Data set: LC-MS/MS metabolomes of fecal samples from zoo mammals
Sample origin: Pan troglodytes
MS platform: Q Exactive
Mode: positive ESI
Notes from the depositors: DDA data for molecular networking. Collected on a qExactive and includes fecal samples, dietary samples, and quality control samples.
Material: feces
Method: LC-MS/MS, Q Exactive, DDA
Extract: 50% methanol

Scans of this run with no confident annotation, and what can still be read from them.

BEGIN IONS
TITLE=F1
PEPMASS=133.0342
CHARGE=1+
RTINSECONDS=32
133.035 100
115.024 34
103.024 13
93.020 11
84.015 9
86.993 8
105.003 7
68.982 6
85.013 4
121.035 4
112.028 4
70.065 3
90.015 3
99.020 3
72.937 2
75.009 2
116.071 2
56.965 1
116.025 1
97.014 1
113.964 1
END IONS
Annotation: Reads as magnesium adduct ion (MgC3H9O4+).

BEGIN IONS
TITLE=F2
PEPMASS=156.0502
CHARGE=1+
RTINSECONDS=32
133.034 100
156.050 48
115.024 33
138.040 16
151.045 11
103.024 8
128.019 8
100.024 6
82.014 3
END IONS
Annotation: Reads as magnesium adduct ion (MgC5H10NO3+).

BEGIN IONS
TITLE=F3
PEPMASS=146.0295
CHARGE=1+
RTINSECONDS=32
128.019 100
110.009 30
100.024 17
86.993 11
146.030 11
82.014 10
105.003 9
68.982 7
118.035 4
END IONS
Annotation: Reads as magnesium adduct ion (MgC3H8NO4+).

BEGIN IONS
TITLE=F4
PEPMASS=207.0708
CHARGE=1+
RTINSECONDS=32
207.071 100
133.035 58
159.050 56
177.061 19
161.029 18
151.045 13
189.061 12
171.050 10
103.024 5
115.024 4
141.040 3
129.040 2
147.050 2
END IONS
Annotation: Mass differences fit H2O to 189.061, CH2O to 177.061, 2 H2O to 171.050, C2H6O to 161.029.

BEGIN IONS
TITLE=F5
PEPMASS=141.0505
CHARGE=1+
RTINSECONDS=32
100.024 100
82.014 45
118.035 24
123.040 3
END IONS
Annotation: Reads as magnesium adduct ion (MgC4H9N2O2+).

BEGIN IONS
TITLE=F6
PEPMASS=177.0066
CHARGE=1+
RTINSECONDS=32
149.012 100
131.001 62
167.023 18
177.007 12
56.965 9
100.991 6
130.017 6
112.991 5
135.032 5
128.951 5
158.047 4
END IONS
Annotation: Reads as calcium adduct ion (CaC4H9O5+).

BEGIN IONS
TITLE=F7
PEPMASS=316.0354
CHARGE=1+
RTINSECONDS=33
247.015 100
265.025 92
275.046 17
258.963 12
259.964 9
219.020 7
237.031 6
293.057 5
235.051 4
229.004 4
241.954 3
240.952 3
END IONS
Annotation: Likely inorganic or metal-containing ion. This scan alone may not settle the call.

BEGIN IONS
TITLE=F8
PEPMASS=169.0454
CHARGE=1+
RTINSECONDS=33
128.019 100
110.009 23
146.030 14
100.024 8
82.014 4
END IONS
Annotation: Reads as magnesium adduct ion (MgC5H9N2O3+).
